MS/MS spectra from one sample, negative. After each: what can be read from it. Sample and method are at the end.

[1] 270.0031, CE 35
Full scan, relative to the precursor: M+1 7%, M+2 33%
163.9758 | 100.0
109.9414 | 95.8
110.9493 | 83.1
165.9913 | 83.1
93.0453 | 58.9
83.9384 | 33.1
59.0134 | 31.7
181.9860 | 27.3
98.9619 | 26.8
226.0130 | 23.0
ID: Losses from the precursor: CO2 to 226.0130. Small ions: 93.0453 C5H5N2-, 59.0134 C2H3O2-. Formula: undetermined. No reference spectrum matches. RT = 8.9 min

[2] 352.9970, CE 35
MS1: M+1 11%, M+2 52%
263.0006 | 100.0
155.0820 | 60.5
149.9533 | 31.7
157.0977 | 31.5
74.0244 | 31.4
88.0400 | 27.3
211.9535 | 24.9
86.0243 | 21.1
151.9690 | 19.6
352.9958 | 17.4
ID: Small ions: 88.0400 C3H6NO2-, 86.0243 C3H4NO2-, 74.0244 C2H4NO2-. Formula: undetermined. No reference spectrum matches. RT = 9.0 min

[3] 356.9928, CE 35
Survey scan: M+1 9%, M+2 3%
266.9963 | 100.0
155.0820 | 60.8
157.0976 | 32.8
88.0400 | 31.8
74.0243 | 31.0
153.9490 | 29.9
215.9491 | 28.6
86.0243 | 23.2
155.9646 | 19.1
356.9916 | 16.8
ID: Small ions: 155.0820 C7H11N2O2-, 88.0400 C3H6NO2-, 86.0243 C3H4NO2-, 74.0243 C2H4NO2-. Formula: undetermined. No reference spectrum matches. RT = 9.1 min

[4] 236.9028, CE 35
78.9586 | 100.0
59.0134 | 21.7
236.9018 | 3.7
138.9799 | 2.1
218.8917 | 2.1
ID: Likely inorganic or metal-containing ion. Confidence 0.80. RT = 9.0 min

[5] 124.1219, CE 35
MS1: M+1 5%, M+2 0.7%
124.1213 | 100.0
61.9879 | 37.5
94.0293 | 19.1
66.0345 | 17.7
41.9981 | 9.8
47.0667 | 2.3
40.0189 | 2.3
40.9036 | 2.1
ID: Formula: undetermined. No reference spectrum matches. RT = 9.0 min

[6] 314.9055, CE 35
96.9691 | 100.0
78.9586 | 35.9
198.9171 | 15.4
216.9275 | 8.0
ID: Likely inorganic or metal-containing ion. Confidence 0.80. RT = 9.0 min

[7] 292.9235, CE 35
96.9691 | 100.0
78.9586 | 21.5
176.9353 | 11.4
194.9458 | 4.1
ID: Likely inorganic or metal-containing ion. Confidence 0.80. RT = 9.0 min

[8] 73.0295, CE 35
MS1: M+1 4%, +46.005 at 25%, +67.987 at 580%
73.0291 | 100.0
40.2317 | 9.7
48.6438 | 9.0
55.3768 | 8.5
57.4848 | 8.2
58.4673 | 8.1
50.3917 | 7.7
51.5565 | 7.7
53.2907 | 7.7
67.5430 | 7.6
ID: Composition C3H5O2-; not identified further. This scan alone may not settle the call. RT = 9.0 min

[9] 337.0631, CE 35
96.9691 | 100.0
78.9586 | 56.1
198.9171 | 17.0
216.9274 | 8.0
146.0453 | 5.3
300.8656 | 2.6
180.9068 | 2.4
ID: Likely inorganic or metal-containing ion. Confidence 0.65. The spectrum may be mixed. RT = 8.9 min

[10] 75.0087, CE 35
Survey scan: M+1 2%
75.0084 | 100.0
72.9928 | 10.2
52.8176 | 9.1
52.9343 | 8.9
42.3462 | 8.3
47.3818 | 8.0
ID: Ion C2H3O3-, likely [M-H]- of C2H4O3; structure open. RT = 9.0 min

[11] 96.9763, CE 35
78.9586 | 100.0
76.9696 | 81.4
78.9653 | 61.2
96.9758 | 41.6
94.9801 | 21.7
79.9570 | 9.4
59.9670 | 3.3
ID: Likely inorganic or metal-containing ion. Confidence 0.80. RT = 8.9 min

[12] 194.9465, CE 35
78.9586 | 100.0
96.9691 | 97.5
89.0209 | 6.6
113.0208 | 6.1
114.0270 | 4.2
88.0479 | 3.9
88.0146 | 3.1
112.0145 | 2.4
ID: Likely inorganic or metal-containing ion. Confidence 0.80. RT = 9.0 min

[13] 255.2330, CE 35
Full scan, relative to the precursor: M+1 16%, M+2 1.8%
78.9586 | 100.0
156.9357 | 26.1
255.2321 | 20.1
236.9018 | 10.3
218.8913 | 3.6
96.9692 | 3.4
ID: Tentative composition C16H31O2-. Some main peaks are unassigned, so the spectrum may be mixed. RT = 9.0 min

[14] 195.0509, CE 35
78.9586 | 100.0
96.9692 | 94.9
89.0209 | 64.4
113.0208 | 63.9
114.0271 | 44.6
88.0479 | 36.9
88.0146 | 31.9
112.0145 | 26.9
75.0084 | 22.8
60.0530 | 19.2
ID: Composition C6H11O7-; not identified further. This scan alone may not settle the call. Some main peaks are unassigned, so the spectrum may be mixed. The spectrum may be mixed. RT = 8.9 min

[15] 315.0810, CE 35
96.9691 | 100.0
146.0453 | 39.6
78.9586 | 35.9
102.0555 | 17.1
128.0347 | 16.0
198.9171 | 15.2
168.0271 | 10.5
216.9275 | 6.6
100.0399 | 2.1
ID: Tentative composition C10H16N2NaO8-. Another ion of the same compound would help confirm this. Some main peaks are unassigned, so the spectrum may be mixed. The spectrum may be mixed. RT = 8.9 min

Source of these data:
Species: Homo sapiens
Mass spectrometer: Thermo Orbitrap Fusion Lumos Tribrid
Sample: material: bone marrow serum; clinical group: leukemia, short-term responder to CD19 CAR T therapy; treatment: CD19 CAR T cell therapy; method: HILIC negative; time: day 28 after CAR T infusion; outcome: Short term responders
Dataset: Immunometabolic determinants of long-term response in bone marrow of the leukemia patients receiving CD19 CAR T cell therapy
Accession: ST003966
